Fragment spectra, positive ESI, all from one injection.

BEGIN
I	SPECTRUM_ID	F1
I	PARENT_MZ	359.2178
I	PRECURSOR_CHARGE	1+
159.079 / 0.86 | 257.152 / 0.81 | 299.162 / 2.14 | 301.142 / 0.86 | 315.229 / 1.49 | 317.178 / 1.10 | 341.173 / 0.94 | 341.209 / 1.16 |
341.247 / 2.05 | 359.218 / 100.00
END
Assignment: Ion formula probably C20H32NaO4+. This scan alone may not settle the call. Observed at 9.4 min.

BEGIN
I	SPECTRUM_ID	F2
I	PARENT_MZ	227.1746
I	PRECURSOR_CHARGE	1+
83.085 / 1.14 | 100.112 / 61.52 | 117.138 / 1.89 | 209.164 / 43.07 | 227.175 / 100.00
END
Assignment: Tentatively 1,8-diazacyclotetradecane-2,7-dione, O=C1CCCCC(=O)NCCCCCCN1 (C12H22N2O2, [M+H]+). Observed at 10.5 min.
Structure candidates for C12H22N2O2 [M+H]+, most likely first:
  1,8-diazacyclotetradecane-2,7-dione, O=C1CCCCC(=O)NCCCCCCN1: 0.65
  something else: 0.35
Assigned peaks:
  m/z 100.112 C6H14N+ (C6H9NO2 lost)
  m/z 209.164 C12H21N2O+ (H2O lost)
  m/z 227.175 C12H23N2O2+ (precursor)

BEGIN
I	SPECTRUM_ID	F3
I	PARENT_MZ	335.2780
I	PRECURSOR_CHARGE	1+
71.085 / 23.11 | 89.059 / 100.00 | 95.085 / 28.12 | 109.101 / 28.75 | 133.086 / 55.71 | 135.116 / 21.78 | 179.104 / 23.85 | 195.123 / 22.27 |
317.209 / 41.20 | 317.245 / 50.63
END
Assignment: Ion formula probably C18H39O5+. Observed at 9.5 min.
Structure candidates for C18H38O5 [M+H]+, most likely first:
  2-[2-[2-(2-decoxyethoxy)ethoxy]ethoxy]ethanol, CCCCCCCCCCOCCOCCOCCOCCO: 0.21
  2-[2-[2-[2-(3-methylnonoxy)ethoxy]ethoxy]ethoxy]ethanol, CCCCCCC(C)CCOCCOCCOCCOCCO: 0.04
  something else: 0.75
Assigned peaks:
  m/z 71.085 C5H11+
  m/z 95.085 C7H11+
  m/z 109.101 C8H13+
  m/z 135.116 C10H15+
  m/z 195.123 C8H19O5+ (C10H20 lost)

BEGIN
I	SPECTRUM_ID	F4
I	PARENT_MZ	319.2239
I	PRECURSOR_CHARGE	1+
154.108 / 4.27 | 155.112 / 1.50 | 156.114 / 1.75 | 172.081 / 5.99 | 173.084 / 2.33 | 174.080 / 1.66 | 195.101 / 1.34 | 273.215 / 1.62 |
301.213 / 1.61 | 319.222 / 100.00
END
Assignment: Ion formula C18H32NaO3+; adduct and structure open. Another ion of the same compound would help confirm this. Observed at 9.3 min.

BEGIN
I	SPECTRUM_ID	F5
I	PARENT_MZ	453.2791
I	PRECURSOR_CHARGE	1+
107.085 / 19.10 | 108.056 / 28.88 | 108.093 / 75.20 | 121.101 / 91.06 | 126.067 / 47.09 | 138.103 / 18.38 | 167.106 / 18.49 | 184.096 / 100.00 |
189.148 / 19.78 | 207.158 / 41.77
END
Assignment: Low-mass fragments fit 167.106 C10H15O2+, 121.101 C9H13+, 107.085 C8H11+. Formula candidates: C20H41N2O9+ (100% of fragment height). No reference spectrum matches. Observed at 8.7 min.

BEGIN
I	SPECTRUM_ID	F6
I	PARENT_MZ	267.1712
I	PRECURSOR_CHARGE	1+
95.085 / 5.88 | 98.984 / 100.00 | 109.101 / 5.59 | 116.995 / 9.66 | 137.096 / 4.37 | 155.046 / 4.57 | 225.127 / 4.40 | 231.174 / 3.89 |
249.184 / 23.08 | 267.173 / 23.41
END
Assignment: Likely Tributyl phosphate, CCCCOP(=O)(OCCCC)OCCCC (C12H27O4P, [M+H]+). Class: Organic phosphoric acids and derivatives. Observed at 9.2 min.
Structure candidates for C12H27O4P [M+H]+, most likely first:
  Tributyl phosphate, CCCCOP(=O)(OCCCC)OCCCC: 0.81
  something else: 0.19
Assigned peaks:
  m/z 95.085 C7H11+ (C5H17O4P lost)
  m/z 98.984 H4O4P+ (C12H24 lost)
  m/z 109.101 C8H13+ (C4H15O4P lost)
  m/z 137.096 C9H13O+ (C3H15O3P lost)
  m/z 155.046 C4H12O4P+ (C8H16 lost)
  m/z 267.173 C12H28O4P+ (precursor)

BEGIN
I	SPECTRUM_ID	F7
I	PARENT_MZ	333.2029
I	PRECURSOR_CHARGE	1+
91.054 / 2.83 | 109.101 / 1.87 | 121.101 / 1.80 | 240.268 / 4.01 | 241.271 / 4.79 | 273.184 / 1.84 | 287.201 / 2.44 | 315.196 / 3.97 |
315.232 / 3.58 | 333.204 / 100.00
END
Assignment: Low-mass fragments fit 121.101 C9H13+, 109.101 C8H13+, 91.054 C7H7+. Commonly read as 91.054 (benzyl or tropylium), though other structures fit. No formula scored well. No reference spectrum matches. Observed at 9.3 min.

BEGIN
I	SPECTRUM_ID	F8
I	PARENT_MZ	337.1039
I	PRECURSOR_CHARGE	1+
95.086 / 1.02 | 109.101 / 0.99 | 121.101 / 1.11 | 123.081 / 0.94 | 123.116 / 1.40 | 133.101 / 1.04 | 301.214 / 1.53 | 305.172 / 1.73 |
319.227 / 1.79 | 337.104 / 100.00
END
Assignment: Ion formula probably C18H18NaO5+. Observed at 8.9 min.

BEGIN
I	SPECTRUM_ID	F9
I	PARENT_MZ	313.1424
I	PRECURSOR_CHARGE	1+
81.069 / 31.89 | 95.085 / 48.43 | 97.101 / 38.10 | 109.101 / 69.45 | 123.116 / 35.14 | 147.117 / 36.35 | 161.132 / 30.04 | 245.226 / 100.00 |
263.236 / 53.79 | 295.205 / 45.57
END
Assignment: Ion formula C19H21O4+; adduct and structure open. This scan alone may not settle the call. Observed at 9.7 min.
Assigned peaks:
  m/z 81.069 C6H9+
  m/z 95.085 C7H11+
  m/z 97.101 C7H13+
  m/z 109.101 C8H13+
  m/z 123.116 C9H15+ (C10H6O4 lost)
  m/z 147.117 C11H15+ (C8H6O4 lost)
  m/z 161.132 C12H17+ (C7H4O4 lost)

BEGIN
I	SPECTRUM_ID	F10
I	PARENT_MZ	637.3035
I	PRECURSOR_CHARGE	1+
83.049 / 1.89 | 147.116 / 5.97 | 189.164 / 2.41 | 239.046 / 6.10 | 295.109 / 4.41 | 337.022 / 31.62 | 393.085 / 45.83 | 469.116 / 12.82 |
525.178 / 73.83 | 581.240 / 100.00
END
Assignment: Ion formula probably C33H51O8P2+. Observed at 10.5 min.
Structure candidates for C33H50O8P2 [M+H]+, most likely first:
  CC(C)(C)c1ccc(OP2(=O)OCC3(CO2)COP(=O)(Oc2ccc(C(C)(C)C)cc2C(C)(C)C)OC3)c(C(C)(C)C)c1: 0.47
  something else: 0.53
Assigned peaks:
  m/z 147.116 C11H15+
  m/z 239.046 C11H12O4P+
  m/z 295.109 C15H20O4P+
  m/z 337.022 C11H15O8P2+
  m/z 393.085 C15H23O8P2+
  m/z 469.116 C21H27O8P2+ (C12H24 lost)
  m/z 525.178 C25H35O8P2+ (C8H16 lost)
  m/z 581.240 C29H43O8P2+ (C4H8 lost)

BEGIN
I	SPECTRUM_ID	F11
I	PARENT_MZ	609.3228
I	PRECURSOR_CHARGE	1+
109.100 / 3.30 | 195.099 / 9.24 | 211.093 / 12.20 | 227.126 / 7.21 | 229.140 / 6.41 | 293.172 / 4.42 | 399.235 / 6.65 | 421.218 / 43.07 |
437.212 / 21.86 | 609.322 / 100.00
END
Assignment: No formula scored well. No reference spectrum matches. Observed at 8.9 min.

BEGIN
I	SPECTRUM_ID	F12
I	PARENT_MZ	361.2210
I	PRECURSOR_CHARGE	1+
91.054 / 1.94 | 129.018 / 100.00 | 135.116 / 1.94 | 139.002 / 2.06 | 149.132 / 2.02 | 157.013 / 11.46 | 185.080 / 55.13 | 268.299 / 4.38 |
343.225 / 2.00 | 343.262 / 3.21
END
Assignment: Likely Tributyl citrate, CCCCOC(=O)CC(O)(CC(=O)OCCCC)C(=O)OCCCC or a close isomer (C18H32O7, [M+H]+). Observed at 9.7 min.
Structure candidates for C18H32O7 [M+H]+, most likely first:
  Tributyl citrate, CCCCOC(=O)CC(O)(CC(=O)OCCCC)C(=O)OCCCC: 0.45
  tris(2-methylpropyl) 2-hydroxypropane-1,2,3-tricarboxylate, CC(C)COC(=O)CC(O)(CC(=O)OCC(C)C)C(=O)OCC(C)C: 0.11
  5-hexoxy-3-hexoxycarbonyl-3-hydroxy-5-oxopentanoic acid, CCCCCCOC(=O)CC(O)(CC(=O)O)C(=O)OCCCCCC: 0.07
  CCCCCCOC(=O)CC(O)(CC(=O)OCCCCCC)C(=O)O: 0.06
  tributyl 1-hydroxypropane-1,2,3-tricarboxylate, CCCCOC(=O)CC(C(=O)OCCCC)C(O)C(=O)OCCCC: 0.05
  something else: 0.26
Assigned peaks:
  m/z 129.018 C5H5O4+
  m/z 157.013 C6H5O5+
  m/z 185.080 C9H13O4+ (C9H20O3 lost)

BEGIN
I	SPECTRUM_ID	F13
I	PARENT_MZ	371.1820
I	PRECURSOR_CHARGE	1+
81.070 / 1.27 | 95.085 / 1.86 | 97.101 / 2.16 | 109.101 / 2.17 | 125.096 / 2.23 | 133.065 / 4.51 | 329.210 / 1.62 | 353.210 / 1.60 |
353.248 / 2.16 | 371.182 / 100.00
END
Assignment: Ion formula probably C20H28NaO5+. This scan alone may not settle the call. Observed at 9.5 min.
Assigned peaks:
  m/z 81.070 C6H9+
  m/z 95.085 C7H11+
  m/z 97.101 C7H13+
  m/z 109.101 C8H13+
  m/z 125.096 C8H13O+
  m/z 133.065 C9H9O+
  m/z 371.182 C20H28NaO5+ (precursor)

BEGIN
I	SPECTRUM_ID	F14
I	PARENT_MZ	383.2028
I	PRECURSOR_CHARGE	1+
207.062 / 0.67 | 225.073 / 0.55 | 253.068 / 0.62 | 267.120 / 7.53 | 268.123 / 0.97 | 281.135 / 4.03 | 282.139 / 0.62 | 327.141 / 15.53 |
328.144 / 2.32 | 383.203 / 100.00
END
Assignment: Likely Tributyl citrate, CCCCOC(=O)CC(O)(CC(=O)OCCCC)C(=O)OCCCC (C18H32O7, [M+Na]+). Observed at 9.7 min.
Structure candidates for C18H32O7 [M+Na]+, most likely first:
  Tributyl citrate, CCCCOC(=O)CC(O)(CC(=O)OCCCC)C(=O)OCCCC: 0.86
  tris(2-methylpropyl) 2-hydroxypropane-1,2,3-tricarboxylate, CC(C)COC(=O)CC(O)(CC(=O)OCC(C)C)C(=O)OCC(C)C: 0.06
  something else: 0.08
Assigned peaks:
  m/z 207.062 C9H12NaO4+ (C9H20O3 lost)
  m/z 253.068 C10H14NaO6+ (C8H18O lost)
  m/z 267.120 C12H20NaO5+ (C6H12O2 lost)
  m/z 281.135 C13H22NaO5+ (C5H10O2 lost)
  m/z 327.141 C14H24NaO7+ (C4H8 lost)
  m/z 383.203 C18H32NaO7+ (precursor)

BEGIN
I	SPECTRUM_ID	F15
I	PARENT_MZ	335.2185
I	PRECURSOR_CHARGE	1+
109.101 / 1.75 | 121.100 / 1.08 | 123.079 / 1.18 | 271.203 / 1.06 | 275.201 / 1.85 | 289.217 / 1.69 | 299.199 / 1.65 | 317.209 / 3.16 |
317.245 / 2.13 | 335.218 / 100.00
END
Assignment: Likely formula C18H32O4 ([M+Na]+, ion C18H32NaO4+). Observed at 9.0 min.
Assigned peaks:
  m/z 109.101 C8H13+
  m/z 121.100 C9H13+
  m/z 123.079 C8H11O+
  m/z 271.203 C17H28NaO+ (CH2O2 + H2O lost)
  m/z 335.218 C18H32NaO4+ (precursor)

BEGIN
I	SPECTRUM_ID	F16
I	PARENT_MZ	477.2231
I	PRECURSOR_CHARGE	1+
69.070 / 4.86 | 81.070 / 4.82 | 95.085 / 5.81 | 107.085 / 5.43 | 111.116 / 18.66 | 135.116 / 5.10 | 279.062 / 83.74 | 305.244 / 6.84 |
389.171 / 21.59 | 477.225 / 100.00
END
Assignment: Likely formula C27H34O6 ([M+Na]+, ion C27H34NaO6+). This scan alone may not settle the call. Observed at 10.4 min.
Structure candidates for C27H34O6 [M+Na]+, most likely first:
  CC(C)C(=O)OCC(C)(C)C(OC(=O)c1ccccc1C(=O)OCc1ccccc1)C(C)C: 0.40
  CCCC(=O)OCC(C)(C)C(OC(=O)c1ccccc1C(=O)OCc1ccccc1)C(C)C: 0.05
  CC(C)C(=O)OC(C)(C)CC(C)(C)COC(=O)c1ccccc1C(=O)OCc1ccccc1: 0.04
  CCC(OC(=O)c1ccccc1C(=O)OCc1ccccc1)C(C)C(C)(C)OC(=O)C(C)C: 0.03
  something else: 0.48
Assigned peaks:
  m/z 69.070 C5H9+
  m/z 81.070 C6H9+
  m/z 95.085 C7H11+
  m/z 107.085 C8H11+
  m/z 111.116 C8H15+
  m/z 135.116 C10H15+
  m/z 279.062 C15H12NaO4+ (C12H22O2 lost)
  m/z 389.171 C23H26NaO4+ (C4H8O2 lost)
  m/z 477.225 C27H34NaO6+ (precursor)

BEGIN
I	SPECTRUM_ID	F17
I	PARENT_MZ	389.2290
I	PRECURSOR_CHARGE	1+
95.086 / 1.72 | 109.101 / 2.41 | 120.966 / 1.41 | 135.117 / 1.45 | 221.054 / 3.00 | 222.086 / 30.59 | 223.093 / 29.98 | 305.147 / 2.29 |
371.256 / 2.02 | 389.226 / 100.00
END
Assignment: Likely formula C21H34O5 ([M+Na]+, ion C21H34NaO5+). Observed at 9.7 min.
Assigned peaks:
  m/z 95.086 C7H11+
  m/z 109.101 C8H13+
  m/z 135.117 C10H15+
  m/z 223.093 C10H16NaO4+ (C11H18O lost)
  m/z 389.226 C21H34NaO5+ (precursor)

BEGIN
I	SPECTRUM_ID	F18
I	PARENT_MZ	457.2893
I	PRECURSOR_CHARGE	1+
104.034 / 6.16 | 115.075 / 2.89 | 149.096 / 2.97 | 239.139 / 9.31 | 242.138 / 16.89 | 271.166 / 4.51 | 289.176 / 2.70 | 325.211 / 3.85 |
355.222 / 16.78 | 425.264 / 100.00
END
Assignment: Ion formula probably C23H41N2O7+. Observed at 9.5 min.
Assigned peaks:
  m/z 104.034 C3H6NO3+
  m/z 242.138 C12H20NO4+
  m/z 355.222 C18H31N2O5+ (C5H10O2 lost)
  m/z 425.264 C22H37N2O6+ (CH4O lost)

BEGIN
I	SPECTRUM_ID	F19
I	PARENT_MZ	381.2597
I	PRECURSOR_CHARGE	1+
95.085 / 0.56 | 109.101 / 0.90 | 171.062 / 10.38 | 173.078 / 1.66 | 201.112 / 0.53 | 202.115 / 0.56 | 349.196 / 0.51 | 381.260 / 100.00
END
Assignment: Ion formula probably C20H38NaO5+. Observed at 8.7 min.
Assigned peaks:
  m/z 95.085 C7H11+
  m/z 109.101 C8H13+
  m/z 171.062 C6H12NaO4+
  m/z 173.078 C6H14NaO4+
  m/z 201.112 C10H17O4+ (C10H21NaO lost)
  m/z 381.260 C20H38NaO5+ (precursor)

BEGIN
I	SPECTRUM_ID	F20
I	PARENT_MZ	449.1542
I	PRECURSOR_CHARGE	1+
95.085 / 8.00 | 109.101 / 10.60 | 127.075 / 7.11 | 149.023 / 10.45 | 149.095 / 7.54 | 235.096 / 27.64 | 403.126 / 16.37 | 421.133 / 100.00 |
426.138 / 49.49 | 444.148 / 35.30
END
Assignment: Low-mass fragments fit 127.075 C7H11O2+, 109.101 C8H13+, 95.085 C7H11+. No formula scored well. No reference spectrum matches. Observed at 9.7 min.

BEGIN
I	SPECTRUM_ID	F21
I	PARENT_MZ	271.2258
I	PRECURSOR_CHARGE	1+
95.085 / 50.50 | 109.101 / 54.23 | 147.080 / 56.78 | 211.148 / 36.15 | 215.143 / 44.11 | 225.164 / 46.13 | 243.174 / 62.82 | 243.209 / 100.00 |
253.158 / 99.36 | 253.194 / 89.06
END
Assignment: Ion formula probably C16H31O3+. This scan alone may not settle the call. Observed at 9.4 min.

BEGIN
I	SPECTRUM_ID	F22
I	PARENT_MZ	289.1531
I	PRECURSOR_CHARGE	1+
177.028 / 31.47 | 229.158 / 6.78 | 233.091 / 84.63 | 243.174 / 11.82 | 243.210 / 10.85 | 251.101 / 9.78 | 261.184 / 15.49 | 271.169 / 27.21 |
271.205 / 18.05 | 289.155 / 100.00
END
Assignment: Precursor loses C4H8 to 233.091. No formula scored well. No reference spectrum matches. Observed at 9.2 min.

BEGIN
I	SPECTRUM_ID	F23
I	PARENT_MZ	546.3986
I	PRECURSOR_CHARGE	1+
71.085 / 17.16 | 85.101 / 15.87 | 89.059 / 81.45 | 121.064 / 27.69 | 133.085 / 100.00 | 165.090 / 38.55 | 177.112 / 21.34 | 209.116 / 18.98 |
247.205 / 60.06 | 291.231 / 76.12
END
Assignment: [M+NH4]+ of C29H52O8; a weak lead is CCCCCCCCCc1ccc(OCCOCCOCCOCCOCCOCCOCCO)cc1 or something close to it. Observed at 9.9 min.
Structure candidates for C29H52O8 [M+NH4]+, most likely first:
  CCCCCCCCCc1ccc(OCCOCCOCCOCCOCCOCCOCCO)cc1: 0.22
  CCCCCCC(C)(C)c1ccc(OCCOCCOCCOCCOCCOCCOCCO)cc1: 0.18
  something else: 0.60
Assigned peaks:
  m/z 71.085 C5H11+
  m/z 85.101 C6H13+
  m/z 121.064 C8H9O+
  m/z 165.090 C10H13O2+
  m/z 209.116 C12H17O3+
  m/z 247.205 C17H27O+
  m/z 291.231 C19H31O2+

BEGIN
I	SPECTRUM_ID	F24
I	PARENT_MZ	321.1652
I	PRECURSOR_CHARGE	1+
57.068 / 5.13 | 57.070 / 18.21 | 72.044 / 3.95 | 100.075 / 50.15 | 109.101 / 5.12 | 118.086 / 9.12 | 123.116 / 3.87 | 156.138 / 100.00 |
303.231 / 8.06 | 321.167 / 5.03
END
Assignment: Ion formula probably C16H26NaO5+. This spectrum alone may not be enough to confirm it. Some main peaks are unassigned, so the spectrum may be mixed. Observed at 9.8 min.

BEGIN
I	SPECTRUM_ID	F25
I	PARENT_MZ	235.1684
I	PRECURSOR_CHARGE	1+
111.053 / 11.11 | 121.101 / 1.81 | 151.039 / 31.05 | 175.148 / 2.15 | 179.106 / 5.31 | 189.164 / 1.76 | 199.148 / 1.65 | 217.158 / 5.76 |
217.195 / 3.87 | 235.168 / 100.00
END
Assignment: Likely formula C15H22O2 ([M+H]+, ion C15H23O2+). Observed at 9.4 min.

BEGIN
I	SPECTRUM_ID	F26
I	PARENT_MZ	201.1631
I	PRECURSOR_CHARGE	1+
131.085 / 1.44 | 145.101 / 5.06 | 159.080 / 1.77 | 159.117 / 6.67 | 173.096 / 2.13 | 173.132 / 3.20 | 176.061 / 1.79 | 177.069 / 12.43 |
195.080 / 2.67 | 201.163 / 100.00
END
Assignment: Ion formula C15H21+; adduct and structure open. Observed at 10.5 min.

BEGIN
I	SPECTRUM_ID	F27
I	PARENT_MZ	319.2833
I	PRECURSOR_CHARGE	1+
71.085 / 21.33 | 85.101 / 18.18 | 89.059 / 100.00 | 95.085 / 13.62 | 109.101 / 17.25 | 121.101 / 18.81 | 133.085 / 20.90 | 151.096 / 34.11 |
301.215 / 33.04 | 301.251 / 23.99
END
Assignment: Likely Triethylene Glycol Monododecyl Ether, CCCCCCCCCCCCOCCOCCOCCO or a close isomer (C18H38O4, [M+H]+). Class: Organooxygen compounds. Observed at 10.2 min.
Structure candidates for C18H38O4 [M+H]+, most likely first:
  Triethylene Glycol Monododecyl Ether, CCCCCCCCCCCCOCCOCCOCCO: 0.76
  2-[2-[2-(10-methylundecoxy)ethoxy]ethoxy]ethanol, CC(C)CCCCCCCCCOCCOCCOCCO: 0.03
  something else: 0.21
Assigned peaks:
  m/z 71.085 C5H11+
  m/z 85.101 C6H13+
  m/z 95.085 C7H11+
  m/z 109.101 C8H13+
  m/z 121.101 C9H13+ (C9H26O4 lost)
  m/z 151.096 C6H15O4+ (C12H24 lost)

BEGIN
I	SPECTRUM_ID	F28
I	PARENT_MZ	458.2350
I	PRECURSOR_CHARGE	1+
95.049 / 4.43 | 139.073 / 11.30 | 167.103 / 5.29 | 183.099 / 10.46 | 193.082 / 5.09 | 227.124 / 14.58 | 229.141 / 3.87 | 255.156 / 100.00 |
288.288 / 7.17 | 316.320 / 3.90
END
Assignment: Ion formula probably C20H37NNaO9+. Observed at 8.8 min.
Assigned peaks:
  m/z 95.049 C6H7O+
  m/z 139.073 C6H12NaO2+
  m/z 167.103 C8H16NaO2+
  m/z 183.099 C8H16NaO3+
  m/z 193.082 C9H14NaO3+
  m/z 227.124 C10H20NaO4+
  m/z 255.156 C12H24NaO4+

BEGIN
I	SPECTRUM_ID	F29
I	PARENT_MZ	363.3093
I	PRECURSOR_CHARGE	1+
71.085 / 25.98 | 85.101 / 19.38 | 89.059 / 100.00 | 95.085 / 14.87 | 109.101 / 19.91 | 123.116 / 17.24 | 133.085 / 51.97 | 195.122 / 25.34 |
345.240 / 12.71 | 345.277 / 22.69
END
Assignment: Likely 3,6,9,12-Tetraoxatetracosan-1-ol, CCCCCCCCCCCCOCCOCCOCCOCCO or a close isomer (C20H42O5, [M+H]+). Observed at 10.2 min.
Structure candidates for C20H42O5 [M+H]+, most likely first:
  3,6,9,12-Tetraoxatetracosan-1-ol, CCCCCCCCCCCCOCCOCCOCCOCCO: 0.76
  2-[2-[2-[2-(3-methylundecoxy)ethoxy]ethoxy]ethoxy]ethanol, CCCCCCCCC(C)CCOCCOCCOCCOCCO: 0.04
  something else: 0.20
Assigned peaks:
  m/z 71.085 C5H11+
  m/z 85.101 C6H13+
  m/z 95.085 C7H11+
  m/z 109.101 C8H13+
  m/z 123.116 C9H15+
  m/z 195.122 C8H19O5+ (C12H24 lost)

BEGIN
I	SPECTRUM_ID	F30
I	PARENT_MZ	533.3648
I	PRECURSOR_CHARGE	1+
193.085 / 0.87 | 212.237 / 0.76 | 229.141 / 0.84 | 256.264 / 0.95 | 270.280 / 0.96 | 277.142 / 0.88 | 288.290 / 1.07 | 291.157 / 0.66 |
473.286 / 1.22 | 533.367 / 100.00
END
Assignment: Ion formula C26H54NaO9+; adduct and structure open. Another ion of the same compound would help confirm this. Observed at 8.9 min.

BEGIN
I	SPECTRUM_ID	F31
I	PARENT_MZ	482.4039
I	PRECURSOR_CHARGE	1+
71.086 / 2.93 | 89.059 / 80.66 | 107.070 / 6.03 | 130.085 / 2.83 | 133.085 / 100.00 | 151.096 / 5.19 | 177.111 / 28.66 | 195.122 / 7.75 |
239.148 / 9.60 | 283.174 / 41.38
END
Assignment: Likely formula C25H52O7 ([M+NH4]+, ion C25H56NO7+). Class: Organooxygen compounds. Observed at 10.4 min.
Structure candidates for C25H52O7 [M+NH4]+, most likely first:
  CCCCCCCCCCCCCOCCOCCOCCOCCOCCOCCO: 0.27
  CCCCCCCCCCCC(C)OCCOCCOCCOCCOCCOCCO (in silico): 0.08
  something else: 0.65
Assigned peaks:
  m/z 107.070 C4H11O3+
  m/z 151.096 C6H15O4+
  m/z 195.122 C8H19O5+
  m/z 239.148 C10H23O6+
  m/z 283.174 C12H27O7+ (C13H29N lost)

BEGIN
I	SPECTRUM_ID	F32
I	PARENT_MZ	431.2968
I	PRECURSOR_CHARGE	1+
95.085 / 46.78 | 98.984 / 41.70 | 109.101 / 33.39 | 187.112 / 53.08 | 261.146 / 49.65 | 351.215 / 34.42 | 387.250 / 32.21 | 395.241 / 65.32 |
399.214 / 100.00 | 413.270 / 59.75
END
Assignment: Ion formula probably C21H44NaO7+. Another ion of the same compound would help confirm this. Observed at 9.1 min.

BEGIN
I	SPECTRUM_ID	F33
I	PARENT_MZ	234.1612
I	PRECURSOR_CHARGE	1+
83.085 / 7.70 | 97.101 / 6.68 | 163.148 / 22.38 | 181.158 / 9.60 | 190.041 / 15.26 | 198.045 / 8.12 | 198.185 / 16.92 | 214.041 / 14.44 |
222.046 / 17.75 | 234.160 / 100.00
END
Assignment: Ion formula probably C12H25ClNO+. Observed at 8.7 min.

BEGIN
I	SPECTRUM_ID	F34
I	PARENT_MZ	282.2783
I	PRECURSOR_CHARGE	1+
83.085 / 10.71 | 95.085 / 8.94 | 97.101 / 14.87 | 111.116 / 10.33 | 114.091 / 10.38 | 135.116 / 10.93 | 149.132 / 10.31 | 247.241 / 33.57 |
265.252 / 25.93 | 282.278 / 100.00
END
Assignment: Tentatively the lipid FA 18:1 amide (C18H35NO, [M+H]+). Observed at 10.6 min.
Assigned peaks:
  m/z 83.085 C6H11+ (C12H25NO lost)
  m/z 95.085 C7H11+ (C11H25NO lost)
  m/z 97.101 C7H13+ (C11H23NO lost)
  m/z 111.116 C8H15+ (C10H21NO lost)
  m/z 114.091 C6H12NO+ (C12H24 lost)
  m/z 135.116 C10H15+ (C8H21NO lost)
  m/z 149.132 C11H17+ (C7H19NO lost)
  m/z 247.241 C18H31+ (H2O + NH3 lost)
  m/z 265.252 C18H33O+ (NH3 lost)
  m/z 282.278 C18H36NO+ (precursor)

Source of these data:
Source given for the study: environmental samples
Mass spectrometer: LTQ Orbitrap Elite
Sample metadata: material: sea spray aerosol on filter
Data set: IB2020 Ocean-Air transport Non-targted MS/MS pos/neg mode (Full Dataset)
